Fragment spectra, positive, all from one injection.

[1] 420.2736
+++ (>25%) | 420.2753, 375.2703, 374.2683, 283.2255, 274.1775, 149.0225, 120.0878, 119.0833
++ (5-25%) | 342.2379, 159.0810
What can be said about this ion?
Tentative composition C24H38NO5+. Confidence 0.79. Retention time: 507 s.
Annotated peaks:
- 119.0833 = C9H11+
- 149.0225 = C8H5O3+
- 274.1775 = C17H24NO2+
- 283.2255 = C17H31O3+
- 342.2379 = C22H32NO2+ (loss of C2H6O3)
- 374.2683 = C23H36NO3+ (loss of CH2O2)
- 420.2753 = C24H38NO5+ (precursor)

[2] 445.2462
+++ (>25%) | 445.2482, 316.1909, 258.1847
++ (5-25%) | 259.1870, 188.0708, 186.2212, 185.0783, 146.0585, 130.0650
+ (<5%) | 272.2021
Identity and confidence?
Ranked ion formulas (unconfirmed): C20H37N4O5S+ (97% of fragment height). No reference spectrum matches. Retention time: 501 s.

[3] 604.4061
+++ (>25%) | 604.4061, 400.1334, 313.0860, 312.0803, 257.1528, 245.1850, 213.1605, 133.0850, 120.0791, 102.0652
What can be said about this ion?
Ion C32H54N5O6+, likely [M+H]+ of C32H53N5O6; structure open. This scan alone may not settle the call. Confidence 0.90. Retention time: 479 s.
Annotated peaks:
- 102.0652 = C3H8N3O+
- 120.0791 = C8H10N+
- 213.1605 = C16H21+
- 257.1528 = C17H21O2+
- 604.4061 = C32H54N5O6+ (precursor)

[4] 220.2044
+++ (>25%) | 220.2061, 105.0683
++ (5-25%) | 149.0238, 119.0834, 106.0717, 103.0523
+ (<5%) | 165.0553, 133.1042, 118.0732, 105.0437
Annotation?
Tentative composition C15H26N+. This scan alone may not settle the call. Confidence 0.82. Retention time: 470 s.
Annotated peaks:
- 103.0523 = C8H7+
- 105.0683 = C8H9+
- 119.0834 = C9H11+
- 220.2061 = C15H26N+ (precursor)

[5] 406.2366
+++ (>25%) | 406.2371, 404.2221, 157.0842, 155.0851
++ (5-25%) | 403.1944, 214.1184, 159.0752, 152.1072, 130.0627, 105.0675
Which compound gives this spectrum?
Low-mass fragments fit 152.1072 C9H14NO+. Ranked ion formulas (unconfirmed): C18H36N3O5S+ (87% of fragment height). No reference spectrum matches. Retention time: 521 s.

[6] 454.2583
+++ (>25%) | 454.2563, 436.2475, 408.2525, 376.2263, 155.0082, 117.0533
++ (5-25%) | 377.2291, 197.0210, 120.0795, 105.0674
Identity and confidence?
Neutral losses: H2O to 436.2475, CH2O2 to 408.2525. Low-mass fragments fit 117.0533 C5H9O3+. No formula scored well. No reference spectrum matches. Retention time: 521 s.

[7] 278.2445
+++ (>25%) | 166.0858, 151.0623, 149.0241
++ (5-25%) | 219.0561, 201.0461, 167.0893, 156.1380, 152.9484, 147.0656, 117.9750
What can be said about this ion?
The ion is C16H33NNaO+. Another ion of the same compound would help confirm this. Some main peaks are unassigned, so the spectrum may be mixed. Retention time: 730 s.

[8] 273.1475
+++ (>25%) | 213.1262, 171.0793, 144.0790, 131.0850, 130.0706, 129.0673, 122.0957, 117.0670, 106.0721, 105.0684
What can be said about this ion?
Neutral losses: C2H4O2 to 213.1262. Low-mass fragments fit 122.0957 C8H12N+. No formula scored well. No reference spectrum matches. Retention time: 616 s.

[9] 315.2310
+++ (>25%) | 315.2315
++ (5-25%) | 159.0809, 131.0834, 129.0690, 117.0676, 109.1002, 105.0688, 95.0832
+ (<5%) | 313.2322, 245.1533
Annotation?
Ion C21H31O2+, likely [M+H]+ of C21H30O2; structure open. Confidence 0.82. Retention time: 614 s.
Annotated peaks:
- 95.0832 = C7H11+
- 105.0688 = C8H9+
- 109.1002 = C8H13+
- 117.0676 = C9H9+
- 129.0690 = C10H9+
- 131.0834 = C10H11+
- 245.1533 = C16H21O2+ (loss of C5H10)
- 315.2315 = C21H31O2+ (precursor)

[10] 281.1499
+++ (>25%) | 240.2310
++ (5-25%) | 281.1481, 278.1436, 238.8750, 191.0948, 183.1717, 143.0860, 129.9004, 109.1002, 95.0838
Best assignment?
Neutral losses: H3PO4 to 183.1717. No formula scored well. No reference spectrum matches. Retention time: 495 s.

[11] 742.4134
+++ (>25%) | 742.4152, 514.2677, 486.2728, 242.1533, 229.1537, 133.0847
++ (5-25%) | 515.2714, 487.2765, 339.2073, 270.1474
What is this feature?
Ranked ion formulas (unconfirmed): C36H60N3O13+ (97% of fragment height). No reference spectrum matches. Retention time: 492 s.

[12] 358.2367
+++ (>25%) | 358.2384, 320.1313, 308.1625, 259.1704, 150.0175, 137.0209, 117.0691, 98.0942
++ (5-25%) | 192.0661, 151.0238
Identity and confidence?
The ion is C22H32NO3+. This scan alone may not settle the call. Retention time: 522 s.

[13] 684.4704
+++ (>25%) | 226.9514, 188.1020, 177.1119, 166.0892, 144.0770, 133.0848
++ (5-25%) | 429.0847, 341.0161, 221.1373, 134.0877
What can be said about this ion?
No formula scored well. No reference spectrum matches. Retention time: 859 s.

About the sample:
Sample origin: Photorhabdus
Acquired on: impact
Preparation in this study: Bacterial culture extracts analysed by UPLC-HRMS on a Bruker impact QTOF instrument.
Title: Xenorhabdus Photorhabdus GoetheUni
